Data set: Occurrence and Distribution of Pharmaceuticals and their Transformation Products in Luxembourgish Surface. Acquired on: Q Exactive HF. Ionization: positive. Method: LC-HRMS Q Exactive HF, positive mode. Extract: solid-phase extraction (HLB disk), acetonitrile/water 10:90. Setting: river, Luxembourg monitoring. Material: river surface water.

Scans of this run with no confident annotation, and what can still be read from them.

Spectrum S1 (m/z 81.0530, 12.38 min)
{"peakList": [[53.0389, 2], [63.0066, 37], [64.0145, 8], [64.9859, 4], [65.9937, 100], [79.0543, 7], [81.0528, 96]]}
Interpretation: Ion formula probably C5H6N+. The selected precursor is its M+1 isotope peak.

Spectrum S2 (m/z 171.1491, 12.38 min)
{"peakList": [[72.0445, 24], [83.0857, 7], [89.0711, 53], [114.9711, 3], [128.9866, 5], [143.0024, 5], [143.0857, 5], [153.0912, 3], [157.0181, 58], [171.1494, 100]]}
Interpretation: Ion formula probably C9H19N2O+. Confidence 0.75.
Assigned peaks: 171.1494 C9H19N2O+ (precursor) | 89.0711 C3H9N2O+ (C6H10 lost) | 83.0857 C6H11+ (C3H8N2O lost) | 72.0445 C3H6NO+ (C6H13N lost)

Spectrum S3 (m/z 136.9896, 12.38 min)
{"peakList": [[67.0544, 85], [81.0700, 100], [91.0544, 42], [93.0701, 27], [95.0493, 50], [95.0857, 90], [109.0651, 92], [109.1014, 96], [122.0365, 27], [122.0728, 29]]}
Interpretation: Probably not a sample metabolite as such: iron adduct ion, FeC2H9O3+. A better scan would help confirm this. Confidence 0.95.

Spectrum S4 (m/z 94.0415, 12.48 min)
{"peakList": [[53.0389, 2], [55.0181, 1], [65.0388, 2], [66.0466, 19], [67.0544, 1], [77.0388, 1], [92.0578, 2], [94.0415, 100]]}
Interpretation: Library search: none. No formula scored well. Mass differences fit CO to 66.0466. Fragments with one fitting formula: 77.0388 C6H5+, 65.0388 C5H5+, 53.0389 C4H5+.

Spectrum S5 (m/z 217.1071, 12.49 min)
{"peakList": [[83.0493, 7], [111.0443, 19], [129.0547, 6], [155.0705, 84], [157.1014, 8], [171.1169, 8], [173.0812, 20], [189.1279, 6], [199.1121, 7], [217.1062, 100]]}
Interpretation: Likely formula C10H16O5 ([M+H]+, ion C10H17O5+). Confidence 0.76.
Assigned peaks: 217.1062 C10H17O5+ (precursor) | 173.0812 C8H13O4+ (C2H4O lost) | 155.0705 C8H11O3+ (C2H6O2 lost) | 129.0547 C6H9O3+ (C4H8O2 lost) | 111.0443 C6H7O2+ | 83.0493 C5H7O+
Candidates, with the chance of each: Lactone G (AA-DEG), O=C1CCCCC(=O)OCCOCCO1 as [M+H]+ 0.30 | bis(2-hydroxyethyl) hexanedioate, O=C(CCCCC(=O)OCCO)OCCO as [M+H-H2O]+ 0.06 | not listed 0.64

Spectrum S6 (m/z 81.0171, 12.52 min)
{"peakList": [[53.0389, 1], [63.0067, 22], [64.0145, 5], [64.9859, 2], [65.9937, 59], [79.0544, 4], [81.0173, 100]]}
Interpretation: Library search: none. No formula scored well. Mass differences fit H2O to 63.0067.

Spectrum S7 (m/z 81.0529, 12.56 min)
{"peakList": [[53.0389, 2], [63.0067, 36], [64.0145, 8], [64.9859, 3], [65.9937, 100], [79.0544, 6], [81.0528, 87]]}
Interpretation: Ion formula probably C5H6N+. The selected precursor is its M+1 isotope peak.

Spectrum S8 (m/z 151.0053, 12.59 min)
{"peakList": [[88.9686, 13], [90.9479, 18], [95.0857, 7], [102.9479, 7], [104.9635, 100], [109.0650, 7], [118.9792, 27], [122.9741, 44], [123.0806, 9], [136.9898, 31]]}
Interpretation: Likely inorganic or metal-containing ion. Confidence 0.80.

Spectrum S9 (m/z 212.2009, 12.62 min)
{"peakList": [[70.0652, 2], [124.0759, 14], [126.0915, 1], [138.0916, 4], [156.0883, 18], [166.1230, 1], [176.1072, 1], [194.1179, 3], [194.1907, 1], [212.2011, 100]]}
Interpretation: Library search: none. No formula scored well. Fragments with one fitting formula: 126.0915 C7H12NO+, 70.0652 C4H8N+.

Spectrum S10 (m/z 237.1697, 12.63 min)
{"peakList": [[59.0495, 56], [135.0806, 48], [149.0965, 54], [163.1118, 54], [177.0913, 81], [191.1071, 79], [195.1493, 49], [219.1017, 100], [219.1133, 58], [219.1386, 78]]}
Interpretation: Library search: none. No formula scored well. Fragments with one fitting formula: 59.0495 C3H7O+.

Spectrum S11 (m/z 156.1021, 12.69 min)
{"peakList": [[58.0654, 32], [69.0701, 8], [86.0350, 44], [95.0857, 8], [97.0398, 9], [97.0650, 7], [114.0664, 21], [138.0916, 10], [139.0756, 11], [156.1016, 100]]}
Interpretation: Likely formula C8H13NO2 ([M+H]+, ion C8H14NO2+). Confidence 0.75.
Assigned peaks: 156.1016 C8H14NO2+ (precursor) | 139.0756 C8H11O2+ (NH3 lost) | 138.0916 C8H12NO+ (H2O lost) | 97.0650 C6H9O+ (C2H5NO lost) | 95.0857 C7H11+ (CH3NO2 lost) | 69.0701 C5H9+ (C3H5NO2 lost) | 58.0654 C3H8N+ (C5H6O2 lost)
Candidates for C8H13NO2 [M+H]+, with the chance of each: Bemegride, CCC1(C)CC(=O)NC(=O)C1 0.10 | not listed 0.90

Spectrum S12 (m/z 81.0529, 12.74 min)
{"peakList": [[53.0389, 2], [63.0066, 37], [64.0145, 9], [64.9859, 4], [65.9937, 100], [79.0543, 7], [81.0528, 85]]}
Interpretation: Ion formula probably C5H6N+. The selected precursor is its M+1 isotope peak.

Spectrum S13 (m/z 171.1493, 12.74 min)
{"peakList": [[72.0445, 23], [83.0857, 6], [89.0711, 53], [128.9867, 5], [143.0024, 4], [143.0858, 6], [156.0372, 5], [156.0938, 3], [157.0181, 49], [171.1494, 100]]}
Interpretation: Tentatively 3-Cyclohexyl-1,1-dimethylurea, CN(C)C(=O)NC1CCCCC1 (C9H18N2O, [M+H]+). Confidence 0.52.
Assigned peaks: 171.1494 C9H19N2O+ (precursor) | 89.0711 C3H9N2O+ (C6H10 lost) | 83.0857 C6H11+ (C3H8N2O lost) | 72.0445 C3H6NO+ (C6H13N lost)
Candidates for C9H18N2O [M+H]+, with the chance of each: 3-Cyclohexyl-1,1-dimethylurea, CN(C)C(=O)NC1CCCCC1 0.52 | not listed 0.48

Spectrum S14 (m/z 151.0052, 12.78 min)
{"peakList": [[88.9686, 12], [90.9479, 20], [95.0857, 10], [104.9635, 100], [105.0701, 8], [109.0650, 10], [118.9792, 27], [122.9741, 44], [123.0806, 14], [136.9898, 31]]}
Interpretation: Likely inorganic or metal-containing ion. Confidence 0.80.

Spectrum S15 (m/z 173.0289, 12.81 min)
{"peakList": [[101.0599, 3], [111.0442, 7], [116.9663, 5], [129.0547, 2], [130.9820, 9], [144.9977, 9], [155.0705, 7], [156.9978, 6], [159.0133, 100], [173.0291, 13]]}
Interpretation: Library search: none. No formula scored well.
